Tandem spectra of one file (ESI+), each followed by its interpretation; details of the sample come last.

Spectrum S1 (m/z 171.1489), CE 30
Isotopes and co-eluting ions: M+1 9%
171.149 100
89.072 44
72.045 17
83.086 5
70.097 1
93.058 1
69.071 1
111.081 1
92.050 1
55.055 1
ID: Tentatively 3-Cyclohexyl-1,1-dimethylurea, CN(C)C(=O)NC1CCCCC1 (C9H18N2O, [M+H]+). tR 11.2 min.
Possible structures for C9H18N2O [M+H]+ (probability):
  3-Cyclohexyl-1,1-dimethylurea, CN(C)C(=O)NC1CCCCC1 (0.66)
  none of these (0.34)
Peak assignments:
  72.045 C3H6NO+ loss of C6H13N
  83.086 C6H11+ loss of C3H8N2O
  89.072 C3H9N2O+ loss of C6H10
  171.149 precursor

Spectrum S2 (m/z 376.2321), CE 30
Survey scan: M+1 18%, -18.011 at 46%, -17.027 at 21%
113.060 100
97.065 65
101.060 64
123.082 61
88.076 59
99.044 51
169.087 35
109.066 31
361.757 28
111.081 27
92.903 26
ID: Ion formula probably C18H34NO7+. tR 11.2 min.
Peak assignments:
  88.076 C4H10NO+
  97.065 C6H9O+
  99.044 C5H7O2+
  101.060 C5H9O2+
  109.066 C7H9O+
  111.081 C7H11O+
  113.060 C6H9O2+
  123.082 C8H11O+
  169.087 C9H13O3+

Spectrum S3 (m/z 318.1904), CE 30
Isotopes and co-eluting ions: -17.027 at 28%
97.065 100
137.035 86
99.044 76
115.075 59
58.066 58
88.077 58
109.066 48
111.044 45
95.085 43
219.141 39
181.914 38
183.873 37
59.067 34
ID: Ion formula probably C15H28NO6+. tR 11.2 min.
Peak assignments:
  58.066 C3H8N+
  88.077 C4H10NO+
  95.085 C7H11+
  97.065 C6H9O+
  99.044 C5H7O2+
  109.066 C7H9O+
  111.044 C6H7O2+
  115.075 C6H11O2+

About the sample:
Species: Homo sapiens
Acquired on: Agilent 6545 QTOF
Strain: MDA-MB-231
Extract: 80% methanol
Genotype: KDM2B knockdown (shKDM2B)
Material: breast cancer cells
Sample: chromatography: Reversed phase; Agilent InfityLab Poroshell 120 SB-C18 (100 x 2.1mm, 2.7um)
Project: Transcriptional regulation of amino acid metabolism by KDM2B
